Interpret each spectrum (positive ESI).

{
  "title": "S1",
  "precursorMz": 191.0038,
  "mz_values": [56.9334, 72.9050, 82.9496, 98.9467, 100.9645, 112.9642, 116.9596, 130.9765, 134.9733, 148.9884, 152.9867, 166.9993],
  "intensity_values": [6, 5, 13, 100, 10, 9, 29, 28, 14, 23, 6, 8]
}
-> Reads as inorganic or metal-containing ion. It comes off at 0.9 min.

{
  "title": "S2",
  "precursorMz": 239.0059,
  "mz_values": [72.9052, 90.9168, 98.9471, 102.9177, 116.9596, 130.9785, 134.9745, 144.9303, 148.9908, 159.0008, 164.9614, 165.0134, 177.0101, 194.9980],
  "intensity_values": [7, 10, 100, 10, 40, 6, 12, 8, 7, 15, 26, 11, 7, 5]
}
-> Reads as inorganic or metal-containing ion. It comes off at 0.9 min.

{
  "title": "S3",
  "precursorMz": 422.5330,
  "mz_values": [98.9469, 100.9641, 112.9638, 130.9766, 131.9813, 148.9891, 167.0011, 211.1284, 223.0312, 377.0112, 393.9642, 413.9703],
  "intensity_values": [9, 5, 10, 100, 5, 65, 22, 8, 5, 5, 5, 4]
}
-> Reads as inorganic or metal-containing ion. It comes off at 1.3 min.

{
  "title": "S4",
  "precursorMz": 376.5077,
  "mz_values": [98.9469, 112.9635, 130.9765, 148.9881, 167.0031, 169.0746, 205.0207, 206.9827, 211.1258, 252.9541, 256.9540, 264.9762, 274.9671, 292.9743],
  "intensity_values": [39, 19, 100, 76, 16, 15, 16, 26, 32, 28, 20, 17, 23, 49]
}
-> Reads as inorganic or metal-containing ion. It comes off at 1.3 min.

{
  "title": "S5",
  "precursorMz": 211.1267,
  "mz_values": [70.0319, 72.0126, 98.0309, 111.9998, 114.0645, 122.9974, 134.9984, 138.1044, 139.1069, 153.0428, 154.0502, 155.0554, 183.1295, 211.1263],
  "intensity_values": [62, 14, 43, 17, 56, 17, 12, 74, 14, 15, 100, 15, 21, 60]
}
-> No confident formula. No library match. It comes off at 1.3 min.

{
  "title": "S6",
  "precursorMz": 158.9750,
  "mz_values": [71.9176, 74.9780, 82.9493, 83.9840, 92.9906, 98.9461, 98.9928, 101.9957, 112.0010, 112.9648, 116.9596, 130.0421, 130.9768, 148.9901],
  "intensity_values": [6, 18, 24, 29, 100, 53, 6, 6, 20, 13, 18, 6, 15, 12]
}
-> Reads as inorganic or metal-containing ion. It comes off at 1.3 min.

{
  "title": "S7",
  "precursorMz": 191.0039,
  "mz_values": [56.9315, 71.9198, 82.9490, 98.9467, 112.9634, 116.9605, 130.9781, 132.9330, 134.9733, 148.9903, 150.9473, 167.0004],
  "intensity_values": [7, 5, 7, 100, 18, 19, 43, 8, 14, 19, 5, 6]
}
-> Reads as inorganic or metal-containing ion. It comes off at 1.4 min.

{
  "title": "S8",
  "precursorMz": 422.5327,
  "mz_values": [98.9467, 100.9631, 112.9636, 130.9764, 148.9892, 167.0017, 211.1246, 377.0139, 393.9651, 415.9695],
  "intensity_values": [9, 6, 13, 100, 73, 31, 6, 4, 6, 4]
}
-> Reads as inorganic or metal-containing ion. It comes off at 1.9 min.

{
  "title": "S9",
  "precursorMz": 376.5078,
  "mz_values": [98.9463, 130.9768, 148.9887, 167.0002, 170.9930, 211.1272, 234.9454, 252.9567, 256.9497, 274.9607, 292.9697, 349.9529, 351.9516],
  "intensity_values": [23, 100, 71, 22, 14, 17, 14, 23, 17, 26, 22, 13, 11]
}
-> Reads as inorganic or metal-containing ion. It comes off at 1.9 min.

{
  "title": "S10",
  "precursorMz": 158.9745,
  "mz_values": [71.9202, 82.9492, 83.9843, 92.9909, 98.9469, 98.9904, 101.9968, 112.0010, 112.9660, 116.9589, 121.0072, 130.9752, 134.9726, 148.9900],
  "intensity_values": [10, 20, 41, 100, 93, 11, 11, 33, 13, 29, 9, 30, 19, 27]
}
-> Reads as inorganic or metal-containing ion. It comes off at 1.9 min.

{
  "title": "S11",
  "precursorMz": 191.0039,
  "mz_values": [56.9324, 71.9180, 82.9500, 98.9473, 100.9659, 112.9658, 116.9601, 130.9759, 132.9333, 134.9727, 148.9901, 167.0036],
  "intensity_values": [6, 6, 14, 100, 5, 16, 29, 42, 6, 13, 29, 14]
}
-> Reads as inorganic or metal-containing ion. It comes off at 2.1 min.

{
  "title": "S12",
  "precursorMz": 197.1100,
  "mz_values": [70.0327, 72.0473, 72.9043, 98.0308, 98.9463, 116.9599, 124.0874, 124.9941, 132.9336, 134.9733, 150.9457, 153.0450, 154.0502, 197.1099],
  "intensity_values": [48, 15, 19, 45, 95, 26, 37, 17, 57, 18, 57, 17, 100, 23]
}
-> No confident formula. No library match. It comes off at 2.2 min.

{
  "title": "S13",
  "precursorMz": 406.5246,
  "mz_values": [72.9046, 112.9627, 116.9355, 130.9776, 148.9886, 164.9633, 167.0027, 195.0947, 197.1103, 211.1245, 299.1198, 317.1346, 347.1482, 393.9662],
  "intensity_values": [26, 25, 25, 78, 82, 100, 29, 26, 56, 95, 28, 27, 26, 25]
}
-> Reads as inorganic or metal-containing ion. A better scan would help confirm this. It comes off at 2.4 min.

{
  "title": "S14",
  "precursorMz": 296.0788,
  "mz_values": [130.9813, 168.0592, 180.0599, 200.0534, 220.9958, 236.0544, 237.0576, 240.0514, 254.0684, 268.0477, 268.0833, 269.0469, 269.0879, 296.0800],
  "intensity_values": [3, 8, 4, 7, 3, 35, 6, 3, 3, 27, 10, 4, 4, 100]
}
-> Neutral losses: CO to 268.0833, C2H4 to 268.0477. No confident formula. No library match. It comes off at 2.4 min.

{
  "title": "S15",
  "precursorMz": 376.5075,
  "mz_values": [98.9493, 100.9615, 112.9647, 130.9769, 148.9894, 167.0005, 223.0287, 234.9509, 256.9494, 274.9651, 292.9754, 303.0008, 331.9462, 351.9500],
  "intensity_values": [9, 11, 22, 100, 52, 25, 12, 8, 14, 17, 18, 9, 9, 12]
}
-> Reads as inorganic or metal-containing ion. A better scan would help confirm this. It comes off at 2.5 min.

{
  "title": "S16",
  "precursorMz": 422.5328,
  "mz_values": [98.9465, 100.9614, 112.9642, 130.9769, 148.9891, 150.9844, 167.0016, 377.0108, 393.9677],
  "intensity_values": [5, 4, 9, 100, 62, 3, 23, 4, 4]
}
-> Reads as inorganic or metal-containing ion. It comes off at 2.5 min.

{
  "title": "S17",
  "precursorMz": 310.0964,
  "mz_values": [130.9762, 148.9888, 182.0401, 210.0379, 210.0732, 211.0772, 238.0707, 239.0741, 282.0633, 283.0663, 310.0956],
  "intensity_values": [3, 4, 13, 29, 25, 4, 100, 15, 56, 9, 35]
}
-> Formula candidates: C11H20NO7S+, score 0.25. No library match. It comes off at 2.7 min.

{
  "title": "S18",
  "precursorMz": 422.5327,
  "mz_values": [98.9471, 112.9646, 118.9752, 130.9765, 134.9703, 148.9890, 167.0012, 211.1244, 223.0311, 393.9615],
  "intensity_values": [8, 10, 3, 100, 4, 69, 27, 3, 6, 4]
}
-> Reads as inorganic or metal-containing ion. It comes off at 3.1 min.

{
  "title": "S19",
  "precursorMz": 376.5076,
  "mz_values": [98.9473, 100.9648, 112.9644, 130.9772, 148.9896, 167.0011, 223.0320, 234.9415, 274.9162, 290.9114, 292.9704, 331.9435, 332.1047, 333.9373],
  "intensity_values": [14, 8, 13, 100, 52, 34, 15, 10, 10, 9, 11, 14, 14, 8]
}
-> Reads as inorganic or metal-containing ion. A better scan would help confirm this. It comes off at 3.2 min.

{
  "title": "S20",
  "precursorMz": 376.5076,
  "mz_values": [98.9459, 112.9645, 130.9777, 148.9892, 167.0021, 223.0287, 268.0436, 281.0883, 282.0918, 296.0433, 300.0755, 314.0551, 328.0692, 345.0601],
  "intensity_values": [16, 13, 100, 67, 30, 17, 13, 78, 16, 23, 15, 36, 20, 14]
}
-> Reads as inorganic or metal-containing ion. A better scan would help confirm this. It comes off at 3.7 min.

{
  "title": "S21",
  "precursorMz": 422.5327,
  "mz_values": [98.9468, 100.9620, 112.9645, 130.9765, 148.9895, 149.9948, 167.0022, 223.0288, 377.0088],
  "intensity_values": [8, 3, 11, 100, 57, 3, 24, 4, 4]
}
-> Reads as inorganic or metal-containing ion. It comes off at 3.7 min.

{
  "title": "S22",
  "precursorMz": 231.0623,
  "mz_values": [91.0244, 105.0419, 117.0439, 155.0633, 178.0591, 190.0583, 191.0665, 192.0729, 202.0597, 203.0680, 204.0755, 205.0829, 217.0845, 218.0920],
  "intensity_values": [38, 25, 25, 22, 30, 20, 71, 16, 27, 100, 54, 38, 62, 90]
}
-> Neutral losses: CO to 203.0680. No confident formula. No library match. It comes off at 3.8 min.

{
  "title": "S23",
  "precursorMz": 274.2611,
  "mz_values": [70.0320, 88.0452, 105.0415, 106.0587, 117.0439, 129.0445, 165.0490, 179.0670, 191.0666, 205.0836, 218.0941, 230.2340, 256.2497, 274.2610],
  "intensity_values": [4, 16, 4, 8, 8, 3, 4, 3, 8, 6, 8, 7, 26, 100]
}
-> Neutral losses: H2O to 256.2497. No confident formula. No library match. It comes off at 4.2 min.

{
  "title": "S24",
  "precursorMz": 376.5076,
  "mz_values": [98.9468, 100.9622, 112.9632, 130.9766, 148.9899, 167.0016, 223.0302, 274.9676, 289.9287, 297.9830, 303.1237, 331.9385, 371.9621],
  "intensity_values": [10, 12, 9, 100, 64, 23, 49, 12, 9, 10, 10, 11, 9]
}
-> Reads as inorganic or metal-containing ion. A better scan would help confirm this. It comes off at 4.3 min.

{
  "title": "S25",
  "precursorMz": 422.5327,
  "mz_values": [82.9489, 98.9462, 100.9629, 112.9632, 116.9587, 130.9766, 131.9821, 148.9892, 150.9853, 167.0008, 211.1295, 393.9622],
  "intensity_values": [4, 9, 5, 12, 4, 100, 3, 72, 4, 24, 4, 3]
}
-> Reads as inorganic or metal-containing ion. It comes off at 4.4 min.

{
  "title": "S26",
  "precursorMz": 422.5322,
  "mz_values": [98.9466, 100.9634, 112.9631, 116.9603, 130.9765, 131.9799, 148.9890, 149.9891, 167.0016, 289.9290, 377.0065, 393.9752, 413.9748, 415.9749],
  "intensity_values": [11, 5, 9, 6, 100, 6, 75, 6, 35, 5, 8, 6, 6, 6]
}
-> Reads as inorganic or metal-containing ion. It comes off at 4.9 min.

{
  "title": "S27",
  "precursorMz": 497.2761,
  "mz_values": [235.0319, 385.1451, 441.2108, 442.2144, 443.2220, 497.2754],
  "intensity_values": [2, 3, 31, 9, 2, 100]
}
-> Tentative composition C26H34N8NaO+. A better scan would help confirm this. It comes off at 5.7 min.
Assigned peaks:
- 497.2754: C26H34N8NaO+ precursor
- 441.2108: C22H26N8NaO+ (loss of C4H8)

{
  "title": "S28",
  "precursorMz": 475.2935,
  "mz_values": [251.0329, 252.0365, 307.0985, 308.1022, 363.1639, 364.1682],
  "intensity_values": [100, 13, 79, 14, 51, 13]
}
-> Tentative composition C26H35N8O+. This ion alone may not settle the call. Some main peaks are unassigned, so the spectrum may be mixed. It comes off at 5.7 min.

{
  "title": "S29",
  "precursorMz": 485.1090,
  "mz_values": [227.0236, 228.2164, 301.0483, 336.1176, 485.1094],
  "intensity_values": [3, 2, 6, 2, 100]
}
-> Reads as siloxane background ion. A better scan would help confirm this. It comes off at 5.8 min.

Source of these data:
Acquired on: impact HD
Study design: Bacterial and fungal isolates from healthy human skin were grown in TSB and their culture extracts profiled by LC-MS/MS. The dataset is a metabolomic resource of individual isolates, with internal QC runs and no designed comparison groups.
This injection: run type: pooled QC
Dataset: Human Skin Microbiome Isolates
Keywords: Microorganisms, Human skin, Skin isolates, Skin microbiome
